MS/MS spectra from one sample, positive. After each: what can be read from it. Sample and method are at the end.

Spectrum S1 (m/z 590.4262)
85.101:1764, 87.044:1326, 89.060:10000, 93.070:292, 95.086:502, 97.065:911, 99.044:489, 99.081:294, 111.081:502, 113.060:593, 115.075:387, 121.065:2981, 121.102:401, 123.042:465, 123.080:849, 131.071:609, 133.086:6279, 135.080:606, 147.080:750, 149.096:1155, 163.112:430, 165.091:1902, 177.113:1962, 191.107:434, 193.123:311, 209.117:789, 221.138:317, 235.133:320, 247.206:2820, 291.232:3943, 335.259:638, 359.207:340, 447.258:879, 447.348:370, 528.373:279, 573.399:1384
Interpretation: [M+NH4]+ of C31H56O9; a weak lead is CCCCCCCCCc1ccc(OCCOCCOCCOCCOCCOCCOCCOCCO)cc1 or something close to it. Likely class: Phenol ethers. Estimated probability 0.52. Retention 641 s.
Annotated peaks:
- m/z 573.399 C31H57O9+
- m/z 447.258 C22H39O9+
- m/z 291.232 C19H31O2+
- m/z 247.206 C17H27O+
- m/z 209.117 C12H17O3+
- m/z 191.107 C12H15O2+
- m/z 165.091 C10H13O2+
- m/z 163.112 C11H15O+
- m/z 149.096 C10H13O+
- m/z 147.080 C10H11O+
- m/z 135.080 C9H11O+
- m/z 131.071 C6H11O3+
- m/z 121.102 C9H13+
- m/z 121.065 C8H9O+
- m/z 113.060 C6H9O2+
- m/z 111.081 C7H11O+
- m/z 99.044 C5H7O2+
- m/z 97.065 C6H9O+
- m/z 95.086 C7H11+
- m/z 87.044 C4H7O2+
- m/z 85.101 C6H13+
Chance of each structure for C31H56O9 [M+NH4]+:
- CCCCCCCCCc1ccc(OCCOCCOCCOCCOCCOCCOCCOCCO)cc1: 0.30
- CCCCCCC(C)(C)c1ccc(OCCOCCOCCOCCOCCOCCOCCOCCO)cc1: 0.20
- something else: 0.50

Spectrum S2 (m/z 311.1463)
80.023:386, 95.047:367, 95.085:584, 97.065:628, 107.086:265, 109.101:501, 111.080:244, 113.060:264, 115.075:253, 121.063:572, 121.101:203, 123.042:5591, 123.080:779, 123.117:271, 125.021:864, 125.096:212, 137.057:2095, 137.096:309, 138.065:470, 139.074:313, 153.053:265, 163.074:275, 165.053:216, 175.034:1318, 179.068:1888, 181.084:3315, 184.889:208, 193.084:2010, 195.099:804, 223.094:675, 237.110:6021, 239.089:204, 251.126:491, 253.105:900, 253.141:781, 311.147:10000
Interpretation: C14H24NaO6+; most likely C14H24O6 as [M+Na]+. No structure assigned. Estimated probability 0.87. Retention 646 s.
Annotated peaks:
- m/z 311.147 C14H24NaO6+ (precursor)
- m/z 253.141 C12H22NaO4+
- m/z 253.105 C11H18NaO5+
- m/z 251.126 C12H20NaO4+
- m/z 237.110 C11H18NaO4+
- m/z 223.094 C10H16NaO4+
- m/z 195.099 C9H16NaO3+
- m/z 193.084 C9H14NaO3+
- m/z 181.084 C8H14NaO3+
- m/z 179.068 C8H12NaO3+
- m/z 163.074 C8H12NaO2+
- m/z 153.053 C6H10NaO3+
- m/z 139.074 C6H12NaO2+
- m/z 137.096 C9H13O+
- m/z 137.057 C6H10NaO2+
- m/z 125.021 C4H6NaO3+
- m/z 123.117 C9H15+
- m/z 123.042 C5H8NaO2+
- m/z 121.063 C6H10NaO+
- m/z 115.075 C6H11O2+
- m/z 113.060 C6H9O2+
- m/z 111.080 C7H11O+
- m/z 109.101 C8H13+
- m/z 107.086 C8H11+
- m/z 97.065 C6H9O+
- m/z 95.085 C7H11+
- m/z 95.047 C4H8NaO+

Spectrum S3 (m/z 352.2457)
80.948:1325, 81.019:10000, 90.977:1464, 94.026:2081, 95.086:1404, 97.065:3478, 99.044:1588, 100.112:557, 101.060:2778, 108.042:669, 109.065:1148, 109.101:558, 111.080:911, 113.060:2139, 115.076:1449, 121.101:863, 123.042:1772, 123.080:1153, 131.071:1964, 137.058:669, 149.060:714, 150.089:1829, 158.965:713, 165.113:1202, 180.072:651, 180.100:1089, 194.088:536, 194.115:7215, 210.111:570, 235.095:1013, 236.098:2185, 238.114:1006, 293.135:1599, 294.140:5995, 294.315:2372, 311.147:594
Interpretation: Tentative composition C18H35NNaO4+. Estimated probability 0.67. Retention 647 s.
Annotated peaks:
- m/z 210.111 C9H17NNaO3+
- m/z 194.115 C9H17NNaO2+
- m/z 180.100 C8H15NNaO2+
- m/z 165.113 C7H17O4+
- m/z 150.089 C7H13NNaO+
- m/z 149.060 C9H9O2+
- m/z 137.058 C6H10NaO2+
- m/z 131.071 C6H11O3+
- m/z 123.042 C5H8NaO2+
- m/z 121.101 C9H13+
- m/z 115.076 C6H11O2+
- m/z 113.060 C6H9O2+
- m/z 111.080 C7H11O+
- m/z 109.101 C8H13+
- m/z 109.065 C7H9O+
- m/z 108.042 C4H7NNaO+
- m/z 101.060 C5H9O2+
- m/z 100.112 C6H14N+
- m/z 99.044 C5H7O2+
- m/z 97.065 C6H9O+
- m/z 95.086 C7H11+
- m/z 94.026 C3H5NNaO+
- m/z 81.019 CH5O4+

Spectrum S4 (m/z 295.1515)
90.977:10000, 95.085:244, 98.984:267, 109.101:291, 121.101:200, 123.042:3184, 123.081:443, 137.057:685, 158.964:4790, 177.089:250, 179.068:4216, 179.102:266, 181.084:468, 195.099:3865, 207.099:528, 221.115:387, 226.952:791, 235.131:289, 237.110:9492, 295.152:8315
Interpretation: Tentative composition C14H24NaO5+. Estimated probability 0.58. Retention 646 s.
Annotated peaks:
- m/z 295.152 C14H24NaO5+ (precursor)
- m/z 237.110 C11H18NaO4+
- m/z 207.099 C10H16NaO3+
- m/z 195.099 C9H16NaO3+
- m/z 181.084 C8H14NaO3+
- m/z 179.068 C8H12NaO3+
- m/z 137.057 C6H10NaO2+
- m/z 123.042 C5H8NaO2+

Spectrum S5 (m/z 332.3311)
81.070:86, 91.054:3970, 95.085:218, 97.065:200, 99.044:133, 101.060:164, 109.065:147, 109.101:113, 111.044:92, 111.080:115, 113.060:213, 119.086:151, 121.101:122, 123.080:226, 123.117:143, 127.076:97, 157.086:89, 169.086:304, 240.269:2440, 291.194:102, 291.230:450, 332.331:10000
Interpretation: Likely Benzyl-dimethyl-tetradecylammonium, CCCCCCCCCCCCCC[N+](C)(C)Cc1ccccc1 or a close isomer (C23H42N, [M]+). Likely class: Benzene and substituted derivatives. Estimated probability 0.78. Retention 635 s.
Annotated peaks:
- m/z 332.331 C23H42N+ (precursor)
- m/z 240.269 C16H34N+
- m/z 95.085 C7H11+
- m/z 91.054 C7H7+
Chance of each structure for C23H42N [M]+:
- Benzyl-dimethyl-tetradecylammonium, CCCCCCCCCCCCCC[N+](C)(C)Cc1ccccc1: 0.78
- something else: 0.22

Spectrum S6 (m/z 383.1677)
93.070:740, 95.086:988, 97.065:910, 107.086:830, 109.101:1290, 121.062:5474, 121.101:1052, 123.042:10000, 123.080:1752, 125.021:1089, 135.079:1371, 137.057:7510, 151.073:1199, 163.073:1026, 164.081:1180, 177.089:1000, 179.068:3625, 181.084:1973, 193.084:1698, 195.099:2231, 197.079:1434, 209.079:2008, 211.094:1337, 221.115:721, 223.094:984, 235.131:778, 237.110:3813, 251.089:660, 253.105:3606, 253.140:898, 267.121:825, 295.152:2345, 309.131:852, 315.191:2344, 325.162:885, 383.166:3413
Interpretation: C17H28NaO8+; most likely C17H28O8 as [M+Na]+. No structure assigned. Estimated probability 0.83. Retention 636 s.
Annotated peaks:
- m/z 383.166 C17H28NaO8+ (precursor)
- m/z 325.162 C15H26NaO6+
- m/z 309.131 C14H22NaO6+
- m/z 295.152 C14H24NaO5+
- m/z 267.121 C12H20NaO5+
- m/z 253.140 C12H22NaO4+
- m/z 253.105 C11H18NaO5+
- m/z 251.089 C11H16NaO5+
- m/z 237.110 C11H18NaO4+
- m/z 235.131 C12H20NaO3+
- m/z 223.094 C10H16NaO4+
- m/z 221.115 C11H18NaO3+
- m/z 211.094 C9H16NaO4+
- m/z 209.079 C9H14NaO4+
- m/z 197.079 C8H14NaO4+
- m/z 195.099 C9H16NaO3+
- m/z 193.084 C9H14NaO3+
- m/z 181.084 C8H14NaO3+
- m/z 179.068 C8H12NaO3+
- m/z 177.089 C9H14NaO2+
- m/z 163.073 C8H12NaO2+
- m/z 151.073 C7H12NaO2+
- m/z 137.057 C6H10NaO2+
- m/z 135.079 C7H12NaO+
- m/z 125.021 C4H6NaO3+
- m/z 123.042 C5H8NaO2+
- m/z 121.101 C9H13+
- m/z 121.062 C6H10NaO+
- m/z 109.101 C8H13+
- m/z 107.086 C8H11+
- m/z 97.065 C6H9O+
- m/z 95.086 C7H11+
- m/z 93.070 C7H9+

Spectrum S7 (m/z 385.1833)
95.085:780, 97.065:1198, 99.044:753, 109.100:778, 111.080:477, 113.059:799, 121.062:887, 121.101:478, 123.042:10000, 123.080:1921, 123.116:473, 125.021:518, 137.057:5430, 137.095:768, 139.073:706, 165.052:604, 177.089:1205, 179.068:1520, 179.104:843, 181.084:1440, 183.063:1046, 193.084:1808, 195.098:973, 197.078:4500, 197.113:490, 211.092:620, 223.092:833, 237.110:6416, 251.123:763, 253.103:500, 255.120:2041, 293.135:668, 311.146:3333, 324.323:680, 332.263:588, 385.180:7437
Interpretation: Small ions: 97.065 C6H9O+, 95.085 C7H11+. Ranked ion formulas (unconfirmed): C17H30NaO8+ (score 0.22, explains 80%). Retention 635 s.

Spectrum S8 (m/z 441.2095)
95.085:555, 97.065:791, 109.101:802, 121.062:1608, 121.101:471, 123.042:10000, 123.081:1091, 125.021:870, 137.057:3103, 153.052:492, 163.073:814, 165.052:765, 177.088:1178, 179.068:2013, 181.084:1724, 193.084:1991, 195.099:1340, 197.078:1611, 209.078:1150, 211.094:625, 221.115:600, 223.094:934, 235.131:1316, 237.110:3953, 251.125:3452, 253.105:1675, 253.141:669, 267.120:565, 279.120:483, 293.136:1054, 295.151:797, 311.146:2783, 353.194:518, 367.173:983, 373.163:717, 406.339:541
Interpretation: C20H34NaO9+; most likely C20H34O9 as [M+Na]+. No structure assigned. Estimated probability 0.87. Retention 650 s.
Annotated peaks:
- m/z 367.173 C17H28NaO7+
- m/z 353.194 C17H30NaO6+
- m/z 311.146 C14H24NaO6+
- m/z 295.151 C14H24NaO5+
- m/z 293.136 C14H22NaO5+
- m/z 279.120 C13H20NaO5+
- m/z 267.120 C12H20NaO5+
- m/z 253.141 C12H22NaO4+
- m/z 253.105 C11H18NaO5+
- m/z 251.125 C12H20NaO4+
- m/z 237.110 C11H18NaO4+
- m/z 235.131 C12H20NaO3+
- m/z 223.094 C10H16NaO4+
- m/z 221.115 C11H18NaO3+
- m/z 211.094 C9H16NaO4+
- m/z 209.078 C9H14NaO4+
- m/z 197.078 C8H14NaO4+
- m/z 195.099 C9H16NaO3+
- m/z 193.084 C9H14NaO3+
- m/z 181.084 C8H14NaO3+
- m/z 179.068 C8H12NaO3+
- m/z 177.088 C9H14NaO2+
- m/z 165.052 C7H10NaO3+
- m/z 163.073 C8H12NaO2+
- m/z 153.052 C6H10NaO3+
- m/z 137.057 C6H10NaO2+
- m/z 125.021 C4H6NaO3+
- m/z 123.042 C5H8NaO2+
- m/z 121.101 C9H13+
- m/z 121.062 C6H10NaO+
- m/z 109.101 C8H13+
- m/z 97.065 C6H9O+
- m/z 95.085 C7H11+

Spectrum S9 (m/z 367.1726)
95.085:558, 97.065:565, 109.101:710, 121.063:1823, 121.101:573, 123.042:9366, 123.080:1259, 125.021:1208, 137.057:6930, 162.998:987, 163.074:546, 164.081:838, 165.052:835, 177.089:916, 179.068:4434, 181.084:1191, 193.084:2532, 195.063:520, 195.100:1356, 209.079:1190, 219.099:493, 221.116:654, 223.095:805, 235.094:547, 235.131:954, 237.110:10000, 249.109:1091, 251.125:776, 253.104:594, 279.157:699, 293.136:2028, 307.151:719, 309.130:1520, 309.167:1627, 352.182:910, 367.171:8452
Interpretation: C17H28NaO7+; most likely C17H28O7 as [M+Na]+. No structure assigned. Estimated probability 0.84. Retention 646 s.
Annotated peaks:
- m/z 367.171 C17H28NaO7+ (precursor)
- m/z 309.167 C15H26NaO5+
- m/z 309.130 C14H22NaO6+
- m/z 307.151 C15H24NaO5+
- m/z 293.136 C14H22NaO5+
- m/z 279.157 C14H24NaO4+
- m/z 253.104 C11H18NaO5+
- m/z 251.125 C12H20NaO4+
- m/z 249.109 C12H18NaO4+
- m/z 237.110 C11H18NaO4+
- m/z 235.131 C12H20NaO3+
- m/z 235.094 C11H16NaO4+
- m/z 223.095 C10H16NaO4+
- m/z 221.116 C11H18NaO3+
- m/z 219.099 C11H16NaO3+
- m/z 209.079 C9H14NaO4+
- m/z 195.100 C9H16NaO3+
- m/z 195.063 C8H12NaO4+
- m/z 193.084 C9H14NaO3+
- m/z 181.084 C8H14NaO3+
- m/z 179.068 C8H12NaO3+
- m/z 177.089 C9H14NaO2+
- m/z 165.052 C7H10NaO3+
- m/z 163.074 C8H12NaO2+
- m/z 137.057 C6H10NaO2+
- m/z 125.021 C4H6NaO3+
- m/z 123.042 C5H8NaO2+
- m/z 121.101 C9H13+
- m/z 121.063 C6H10NaO+
- m/z 109.101 C8H13+
- m/z 97.065 C6H9O+
- m/z 95.085 C7H11+

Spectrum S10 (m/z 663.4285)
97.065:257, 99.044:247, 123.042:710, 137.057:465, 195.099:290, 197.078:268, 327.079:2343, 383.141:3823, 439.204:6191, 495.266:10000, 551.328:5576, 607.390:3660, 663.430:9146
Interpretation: Tentative composition C32H64NaO12+. Another ion of the same compound would help confirm this. Much of the strong signal is not assigned to this ion. Retention 635 s.

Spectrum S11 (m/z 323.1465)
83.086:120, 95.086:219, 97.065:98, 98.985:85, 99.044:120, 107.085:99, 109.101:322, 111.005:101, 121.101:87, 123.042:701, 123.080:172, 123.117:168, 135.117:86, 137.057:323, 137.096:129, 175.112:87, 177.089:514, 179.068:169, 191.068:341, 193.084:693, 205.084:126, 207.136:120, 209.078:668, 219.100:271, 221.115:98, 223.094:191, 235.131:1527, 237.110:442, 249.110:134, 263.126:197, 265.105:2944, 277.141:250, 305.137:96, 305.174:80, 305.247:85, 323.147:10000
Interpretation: C15H24NaO6+; most likely C15H24O6 as [M+Na]+. No structure assigned. Estimated probability 0.88. Retention 642 s.
Annotated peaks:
- m/z 323.147 C15H24NaO6+ (precursor)
- m/z 277.141 C14H22NaO4+
- m/z 265.105 C12H18NaO5+
- m/z 263.126 C13H20NaO4+
- m/z 249.110 C12H18NaO4+
- m/z 237.110 C11H18NaO4+
- m/z 235.131 C12H20NaO3+
- m/z 223.094 C10H16NaO4+
- m/z 219.100 C11H16NaO3+
- m/z 209.078 C9H14NaO4+
- m/z 207.136 C11H20NaO2+
- m/z 205.084 C10H14NaO3+
- m/z 193.084 C9H14NaO3+
- m/z 191.068 C9H12NaO3+
- m/z 179.068 C8H12NaO3+
- m/z 177.089 C9H14NaO2+
- m/z 137.096 C9H13O+
- m/z 137.057 C6H10NaO2+
- m/z 123.117 C9H15+
- m/z 123.042 C5H8NaO2+
- m/z 109.101 C8H13+
- m/z 99.044 C5H7O2+
- m/z 95.086 C7H11+
- m/z 83.086 C6H11+

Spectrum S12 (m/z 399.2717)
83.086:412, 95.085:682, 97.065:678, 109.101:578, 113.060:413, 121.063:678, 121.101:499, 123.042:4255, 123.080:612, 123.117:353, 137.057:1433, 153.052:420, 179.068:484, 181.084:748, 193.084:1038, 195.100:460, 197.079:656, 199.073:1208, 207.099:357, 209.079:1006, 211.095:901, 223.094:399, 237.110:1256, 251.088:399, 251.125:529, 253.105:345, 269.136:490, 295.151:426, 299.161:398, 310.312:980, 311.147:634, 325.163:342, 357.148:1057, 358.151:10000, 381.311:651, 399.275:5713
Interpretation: Small ions: 109.101 C8H13+, 97.065 C6H9O+, 95.085 C7H11+. Retention 640 s.

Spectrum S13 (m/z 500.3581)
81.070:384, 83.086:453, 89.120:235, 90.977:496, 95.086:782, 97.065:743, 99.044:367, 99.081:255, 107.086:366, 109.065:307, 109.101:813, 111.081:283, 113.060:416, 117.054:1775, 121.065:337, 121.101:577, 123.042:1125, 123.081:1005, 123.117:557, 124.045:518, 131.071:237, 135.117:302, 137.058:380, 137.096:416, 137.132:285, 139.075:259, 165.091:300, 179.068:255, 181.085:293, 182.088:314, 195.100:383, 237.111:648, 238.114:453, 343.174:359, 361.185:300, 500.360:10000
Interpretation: Tentative composition C27H50NO7+. The call may need more than this one scan. Estimated probability 0.56. Retention 645 s.
Annotated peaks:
- m/z 500.360 C27H50NO7+ (precursor)
- m/z 343.174 C17H27O7+
- m/z 181.085 C10H13O3+
- m/z 165.091 C10H13O2+
- m/z 139.075 C8H11O2+
- m/z 137.132 C10H17+
- m/z 137.096 C9H13O+
- m/z 135.117 C10H15+
- m/z 131.071 C6H11O3+
- m/z 123.117 C9H15+
- m/z 121.101 C9H13+
- m/z 121.065 C8H9O+
- m/z 117.054 C5H9O3+
- m/z 113.060 C6H9O2+
- m/z 111.081 C7H11O+
- m/z 109.101 C8H13+
- m/z 109.065 C7H9O+
- m/z 107.086 C8H11+
- m/z 99.081 C6H11O+
- m/z 99.044 C5H7O2+
- m/z 97.065 C6H9O+
- m/z 95.086 C7H11+
- m/z 83.086 C6H11+
- m/z 81.070 C6H9+

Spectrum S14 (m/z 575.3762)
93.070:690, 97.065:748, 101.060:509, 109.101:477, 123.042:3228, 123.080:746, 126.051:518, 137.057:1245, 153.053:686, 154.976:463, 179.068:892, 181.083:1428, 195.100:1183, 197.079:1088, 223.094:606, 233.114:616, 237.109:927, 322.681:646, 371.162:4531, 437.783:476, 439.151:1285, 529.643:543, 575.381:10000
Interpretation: Small ions: 109.101 C8H13+, 101.060 C5H9O2+, 97.065 C6H9O+, 93.070 C7H9+. Retention 638 s.

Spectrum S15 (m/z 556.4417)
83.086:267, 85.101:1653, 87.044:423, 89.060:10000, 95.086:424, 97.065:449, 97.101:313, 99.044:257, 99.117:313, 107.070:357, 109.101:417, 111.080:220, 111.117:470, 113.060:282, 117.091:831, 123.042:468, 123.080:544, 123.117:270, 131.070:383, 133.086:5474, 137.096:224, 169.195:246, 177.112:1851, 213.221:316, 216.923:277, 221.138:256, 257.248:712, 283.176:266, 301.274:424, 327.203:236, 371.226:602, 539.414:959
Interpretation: [M+NH4]+ of C28H58O9; a weak lead is Octaethylene glycol monododecyl ether, CCCCCCCCCCCCOCCOCCOCCOCCOCCOCCOCCOCCO or something close to it. Likely class: Organooxygen compounds. Estimated probability 0.57. Retention 652 s.
Annotated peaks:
- m/z 539.414 C28H59O9+
- m/z 301.274 C18H37O3+
- m/z 257.248 C16H33O2+
- m/z 177.112 C8H17O4+
- m/z 133.086 C6H13O3+
- m/z 117.091 C6H13O2+
- m/z 111.117 C8H15+
- m/z 109.101 C8H13+
- m/z 97.065 C6H9O+
- m/z 95.086 C7H11+
- m/z 89.060 C4H9O2+
- m/z 87.044 C4H7O2+
- m/z 85.101 C6H13+
Chance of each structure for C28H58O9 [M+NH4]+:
- Octaethylene glycol monododecyl ether, CCCCCCCCCCCCOCCOCCOCCOCCOCCOCCOCCOCCO: 0.57
- something else: 0.43

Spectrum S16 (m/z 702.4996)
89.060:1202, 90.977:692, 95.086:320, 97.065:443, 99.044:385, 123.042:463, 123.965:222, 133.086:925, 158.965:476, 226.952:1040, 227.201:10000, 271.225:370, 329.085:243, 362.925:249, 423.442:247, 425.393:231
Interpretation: [M+NH4]+ of C34H68O13; a weak lead is CCCCCCCCCCCC(=O)OCCOCCOCCOCCOCCOCCOCCOCCOCCOCCOCCO or something close to it. Likely class: Fatty Acyls. Estimated probability 0.60. Retention 634 s.
Annotated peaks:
- m/z 227.201 C14H27O2+
- m/z 133.086 C6H13O3+
- m/z 97.065 C6H9O+
- m/z 89.060 C4H9O2+
Chance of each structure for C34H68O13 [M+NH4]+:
- CCCCCCCCCCCC(=O)OCCOCCOCCOCCOCCOCCOCCOCCOCCOCCOCCO: 0.60
- something else: 0.40

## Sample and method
Source given for the study: environmental samples
MS platform: Q Exactive
Material: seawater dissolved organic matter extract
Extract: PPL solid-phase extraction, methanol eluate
Setting: dark incubation experiment
Dataset: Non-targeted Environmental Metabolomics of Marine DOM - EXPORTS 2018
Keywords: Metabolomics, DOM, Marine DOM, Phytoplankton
